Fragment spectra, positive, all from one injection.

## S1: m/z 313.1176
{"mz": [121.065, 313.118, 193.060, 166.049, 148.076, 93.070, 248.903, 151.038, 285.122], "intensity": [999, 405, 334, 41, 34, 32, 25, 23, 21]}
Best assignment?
Likely formula C17H16N2O4 ([M+H]+, ion C17H17N2O4+). A better scan would help confirm this. Estimated probability 0.83. It comes off at 2.6 min.
Ranked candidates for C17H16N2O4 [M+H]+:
  COc1cccc(CNC(=O)Cn2c(=O)oc3ccccc32)c1 0.23
  other 0.77
Peak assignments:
  313.118: C17H17N2O4+ precursor
  193.060: C9H9N2O3+ (C8H8O lost)
  166.049: C8H8NO3+ (C9H9NO lost)
  121.065: C8H9O+ (C9H8N2O3 lost)

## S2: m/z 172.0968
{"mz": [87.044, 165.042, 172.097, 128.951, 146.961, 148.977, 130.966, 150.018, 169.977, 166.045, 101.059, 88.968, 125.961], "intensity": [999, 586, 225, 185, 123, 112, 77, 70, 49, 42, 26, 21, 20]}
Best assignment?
Ion formula probably C8H14NO3+. Possibly formed in the source. It comes off at 2.6 min.

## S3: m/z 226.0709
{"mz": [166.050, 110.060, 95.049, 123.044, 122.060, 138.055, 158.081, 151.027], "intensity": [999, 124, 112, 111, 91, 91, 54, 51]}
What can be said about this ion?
Tentatively HDMBOA, COc1ccc2c(c1)OC(O)C(=O)N2OC (C10H11NO5, [M+H]+). Estimated probability 0.65. It comes off at 2.8 min.
Ranked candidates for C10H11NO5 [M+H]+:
  HDMBOA, COc1ccc2c(c1)OC(O)C(=O)N2OC 0.65
  4-hydroxy-2,7-dimethoxy-1,4-benzoxazin-3-one, COc1ccc2c(c1)OC(OC)C(=O)N2O 0.04
  COC(=O)C(=O)Nc1cc(OC)ccc1O (in silico) 0.03
  other 0.28
Peak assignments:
  166.050: C8H8NO3+ (C2H4O2 lost)
  138.055: C7H8NO2+ (C3H4O3 lost)
  123.044: C7H7O2+ (C3H5NO3 lost)
  122.060: C7H8NO+ (C3H4O4 lost)
  110.060: C6H8NO+ (C4H4O4 lost)
  95.049: C6H7O+ (C4H5NO4 lost)

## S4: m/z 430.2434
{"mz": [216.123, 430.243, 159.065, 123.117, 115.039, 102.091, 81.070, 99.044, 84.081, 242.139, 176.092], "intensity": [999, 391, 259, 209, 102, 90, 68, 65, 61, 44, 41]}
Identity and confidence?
[M+H]+ of C21H35NO8, probably COC(=O)CCC(=O)OCCN1C(C)(C)CC(OC(=O)CCC(=O)OC)CC1(C)C. Likely class: Carboxylic acids and derivatives. Estimated probability 0.78. It comes off at 2.6 min.
Ranked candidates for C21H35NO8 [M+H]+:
  COC(=O)CCC(=O)OCCN1C(C)(C)CC(OC(=O)CCC(=O)OC)CC1(C)C 0.78
  other 0.22
Peak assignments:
  430.243: C21H36NO8+ precursor
  242.139: C12H20NO4+ (C9H16O4 lost)
  216.123: C10H18NO4+
  176.092: C7H14NO4+
  159.065: C7H11O4+ (piece *CCOC(=O)CCC(=O)OC)
  123.117: C9H15+
  115.039: C5H7O3+ (piece *C(=O)CCC(=O)OC)
  102.091: C5H12NO+
  99.044: C5H7O2+
  84.081: C5H10N+ tetrahydropyridinium (piperidine type)
  81.070: C6H9+

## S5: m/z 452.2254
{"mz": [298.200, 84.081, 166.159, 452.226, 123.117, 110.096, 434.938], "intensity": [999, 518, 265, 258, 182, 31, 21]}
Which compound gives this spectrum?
Tentatively COC(=O)CCC(=O)OCCN1C(C)(C)CC(OC(=O)CCC(=O)OC)CC1(C)C (C21H35NO8, [M+Na]+). Estimated probability 0.52. It comes off at 2.6 min.
Ranked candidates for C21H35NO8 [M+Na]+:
  COC(=O)CCC(=O)OCCN1C(C)(C)CC(OC(=O)CCC(=O)OC)CC1(C)C 0.52
  other 0.48
Peak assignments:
  452.226: C21H35NNaO8+ precursor
  298.200: C16H28NO4+ (C5H7NaO4 lost)
  166.159: C11H20N+
  123.117: C9H15+
  84.081: C5H10N+

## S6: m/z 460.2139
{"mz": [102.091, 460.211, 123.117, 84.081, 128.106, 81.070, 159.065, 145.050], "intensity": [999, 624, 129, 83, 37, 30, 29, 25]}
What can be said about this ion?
Low-mass fragments fit 123.117 C9H15+, 102.091 C5H12NO+, 84.081 C5H10N+. Ranked ion formulas (unconfirmed): C25H34NO5S+ (100% of fragment height). It comes off at 2.6 min.

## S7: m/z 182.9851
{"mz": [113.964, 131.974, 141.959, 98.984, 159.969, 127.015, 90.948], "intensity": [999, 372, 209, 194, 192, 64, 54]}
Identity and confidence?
Likely inorganic or metal-containing ion. Estimated probability 0.80. It comes off at 2.7 min.

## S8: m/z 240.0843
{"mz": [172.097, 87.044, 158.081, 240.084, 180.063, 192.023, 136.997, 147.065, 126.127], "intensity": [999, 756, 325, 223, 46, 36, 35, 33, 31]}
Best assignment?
Ion formula probably C9H15NNaO5+. Another ion of the same compound would help confirm this. Estimated probability 0.72. It comes off at 2.8 min.
Peak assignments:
  240.084: C9H15NNaO5+ precursor
  180.063: C7H11NNaO3+ (C2H4O2 lost)
  172.097: C8H14NO3+ (CHNaO2 lost)
  158.081: C7H12NO3+ (C2H3NaO2 lost)
  87.044: C4H7O2+ (C5H8NNaO3 lost)

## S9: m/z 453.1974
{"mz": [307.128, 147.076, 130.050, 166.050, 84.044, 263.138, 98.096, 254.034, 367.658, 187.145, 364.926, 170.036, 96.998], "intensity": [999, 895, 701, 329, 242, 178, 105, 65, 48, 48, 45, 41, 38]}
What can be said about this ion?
Likely formula C20H28N4O8 ([M+H]+, ion C20H29N4O8+). Likely class: Carboxylic acids and derivatives. Estimated probability 0.88. It comes off at 2.5 min.
Ranked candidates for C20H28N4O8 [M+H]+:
  NC(=O)CCC(NC(=O)CCCCCN=CC=C1C=C(C(=O)O)NC(C(=O)O)C1)C(=O)O (in silico) 0.10
  other 0.90
Peak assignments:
  307.128: C15H19N2O5+ (C5H10N2O3 lost)
  263.138: C14H19N2O3+ (C6H10N2O5 lost)
  187.145: C9H19N2O2+
  166.050: C8H8NO3+
  147.076: C5H11N2O3+
  130.050: C5H8NO3+
  98.096: C6H12N+
  84.044: C4H6NO+

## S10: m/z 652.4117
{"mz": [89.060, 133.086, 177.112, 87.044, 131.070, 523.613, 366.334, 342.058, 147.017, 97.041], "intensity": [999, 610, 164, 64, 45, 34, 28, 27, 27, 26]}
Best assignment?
[M+NH4]+ of C28H58O15, probably HO-PEG14-OH, OCCOCCOCCOCCOCCOCCOCCOCCOCCOCCOCCOCCOCCOCCO. Likely class: Organooxygen compounds. Estimated probability 0.86. It comes off at 2.6 min.
Ranked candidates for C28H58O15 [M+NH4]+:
  HO-PEG14-OH, OCCOCCOCCOCCOCCOCCOCCOCCOCCOCCOCCOCCOCCOCCO 0.86
  other 0.14
Peak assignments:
  177.112: C8H17O4+ (piece *CCOCCOCCOCCO)
  133.086: C6H13O3+ (piece *CCOCCOCCO)
  131.070: C6H11O3+
  89.060: C4H9O2+ (piece *CCOCCO)
  87.044: C4H7O2+

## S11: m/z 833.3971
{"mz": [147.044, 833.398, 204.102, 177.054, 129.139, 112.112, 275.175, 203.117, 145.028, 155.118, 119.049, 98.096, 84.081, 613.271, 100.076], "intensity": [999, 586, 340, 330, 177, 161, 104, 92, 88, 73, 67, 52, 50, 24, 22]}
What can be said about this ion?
Low-mass fragments fit 155.118 C8H15N2O+, 129.139 C7H17N2+, 112.112 C7H14N+, 98.096 C6H12N+. It comes off at 2.5 min.

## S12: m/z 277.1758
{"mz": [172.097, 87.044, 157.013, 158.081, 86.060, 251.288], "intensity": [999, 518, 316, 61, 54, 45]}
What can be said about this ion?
Ion formula probably C12H25N2O5+. Estimated probability 0.90. It comes off at 2.8 min.
Peak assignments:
  172.097: C8H14NO3+ (C4H11NO2 lost)
  158.081: C7H12NO3+ (C5H13NO2 lost)
  87.044: C4H7O2+ (C8H18N2O3 lost)
  86.060: C4H8NO+ (C8H17NO4 lost)

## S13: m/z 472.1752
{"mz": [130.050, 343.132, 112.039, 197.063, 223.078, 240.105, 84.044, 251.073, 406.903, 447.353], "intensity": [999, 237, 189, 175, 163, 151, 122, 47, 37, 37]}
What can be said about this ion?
Ion formula probably C20H30N3O8S+. Estimated probability 0.66. It comes off at 2.8 min.
Peak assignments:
  343.132: C15H23N2O5S+ (C5H7NO3 lost)
  251.073: C13H15O3S+
  240.105: C12H18NO2S+
  223.078: C12H15O2S+
  197.063: C10H13O2S+
  130.050: C5H8NO3+
  112.039: C5H6NO2+
  84.044: C4H6NO+

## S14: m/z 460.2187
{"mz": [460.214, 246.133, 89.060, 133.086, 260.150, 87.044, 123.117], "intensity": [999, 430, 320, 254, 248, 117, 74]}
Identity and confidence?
Ranked ion formulas (unconfirmed): C21H34NO10+ (100% of fragment height); C22H38NO5S2+ (100% of fragment height). If C21H34NO10+: peaks explained: 260.150 C12H22NO5+, 246.133 C11H20NO5+, 133.086 C6H13O3+, 123.117 C9H15+, 89.060 C4H9O2+, 87.044 C4H7O2+. It comes off at 2.5 min.

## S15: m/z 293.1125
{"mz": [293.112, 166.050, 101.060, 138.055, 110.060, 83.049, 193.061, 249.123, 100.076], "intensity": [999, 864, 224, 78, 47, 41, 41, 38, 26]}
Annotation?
Ranked ion formulas (unconfirmed): C14H17N2O5+ (100% of fragment height). The first would be C14H16N2O5 as [M+H]+. If C14H17N2O5+: assigned ions: 249.123 C13H17N2O3+, 193.061 C9H9N2O3+, 166.050 C8H8NO3+, 138.055 C7H8NO2+, 110.060 C6H8NO+, 101.060 C5H9O2+, 83.049 C5H7O+. It comes off at 2.9 min.

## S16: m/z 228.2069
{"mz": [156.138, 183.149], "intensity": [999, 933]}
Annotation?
Ion formula probably C12H26N3O+. Estimated probability 0.85. It comes off at 2.9 min.
Peak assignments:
  183.149: C10H19N2O+ (C2H7N lost)
  156.138: C9H18NO+ (C3H8N2 lost)

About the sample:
Sample origin: Zea mays, Bacillus subtilis
Acquired on: Q-Exactive
Preparation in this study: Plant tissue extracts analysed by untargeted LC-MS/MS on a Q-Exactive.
This injection: time: time point T3; material: root
Project: Corn Time Laps II
